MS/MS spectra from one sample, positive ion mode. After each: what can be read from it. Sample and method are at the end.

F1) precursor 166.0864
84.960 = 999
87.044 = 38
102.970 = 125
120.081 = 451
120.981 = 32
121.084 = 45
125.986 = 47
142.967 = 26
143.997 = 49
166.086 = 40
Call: Ion formula C9H12NO2+; adduct and structure open. Some main peaks are unassigned, so the spectrum may be mixed. Retention 0.2 min.

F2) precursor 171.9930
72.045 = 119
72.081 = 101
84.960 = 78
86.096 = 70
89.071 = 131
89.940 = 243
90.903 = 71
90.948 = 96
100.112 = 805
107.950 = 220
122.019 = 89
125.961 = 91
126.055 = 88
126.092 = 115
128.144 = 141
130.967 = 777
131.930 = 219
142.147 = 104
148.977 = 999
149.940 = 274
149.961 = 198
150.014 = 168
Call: Likely inorganic or metal-containing ion. Confidence 0.80. Retention 0.2 min.

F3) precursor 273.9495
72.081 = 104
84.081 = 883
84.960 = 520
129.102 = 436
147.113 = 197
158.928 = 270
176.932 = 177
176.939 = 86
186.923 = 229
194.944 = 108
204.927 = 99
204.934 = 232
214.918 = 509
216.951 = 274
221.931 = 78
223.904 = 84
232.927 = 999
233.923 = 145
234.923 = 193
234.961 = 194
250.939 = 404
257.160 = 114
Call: Likely inorganic or metal-containing ion. This scan alone may not settle the call. Confidence 0.78. Retention 0.2 min.

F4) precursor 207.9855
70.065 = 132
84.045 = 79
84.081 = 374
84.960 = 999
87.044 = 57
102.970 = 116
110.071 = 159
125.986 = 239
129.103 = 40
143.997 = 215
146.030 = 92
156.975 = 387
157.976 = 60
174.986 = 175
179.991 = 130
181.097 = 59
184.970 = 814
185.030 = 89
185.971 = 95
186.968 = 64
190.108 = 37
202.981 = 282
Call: Likely calcium adduct ion: CaC6H6N3OS+. Confidence 0.62. Retention 0.2 min.

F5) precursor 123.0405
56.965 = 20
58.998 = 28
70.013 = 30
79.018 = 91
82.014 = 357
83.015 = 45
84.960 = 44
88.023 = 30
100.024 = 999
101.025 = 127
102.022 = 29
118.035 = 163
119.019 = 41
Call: Likely magnesium adduct ion: MgC4H7N2O+. Confidence 0.60. Retention 0.2 min.

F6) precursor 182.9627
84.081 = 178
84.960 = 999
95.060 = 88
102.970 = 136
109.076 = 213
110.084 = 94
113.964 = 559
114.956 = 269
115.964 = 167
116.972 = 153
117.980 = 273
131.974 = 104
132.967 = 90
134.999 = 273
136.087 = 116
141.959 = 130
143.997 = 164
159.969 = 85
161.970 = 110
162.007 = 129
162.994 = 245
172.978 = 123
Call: Likely inorganic or metal-containing ion. This scan alone may not settle the call. Confidence 0.76. Retention 0.2 min.

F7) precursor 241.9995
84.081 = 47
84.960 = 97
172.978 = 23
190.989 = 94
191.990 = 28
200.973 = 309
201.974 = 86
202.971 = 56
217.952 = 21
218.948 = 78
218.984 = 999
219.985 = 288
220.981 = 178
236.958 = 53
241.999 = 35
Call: Likely inorganic or metal-containing ion. Confidence 0.80. Retention 0.2 min.

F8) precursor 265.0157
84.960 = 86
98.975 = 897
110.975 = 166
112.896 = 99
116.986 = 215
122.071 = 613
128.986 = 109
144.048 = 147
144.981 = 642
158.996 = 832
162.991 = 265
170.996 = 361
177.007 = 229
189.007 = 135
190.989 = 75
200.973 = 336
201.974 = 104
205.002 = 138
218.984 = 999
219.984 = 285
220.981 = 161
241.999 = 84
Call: Likely metal adduct ion. Confidence 0.56. Retention 0.2 min.

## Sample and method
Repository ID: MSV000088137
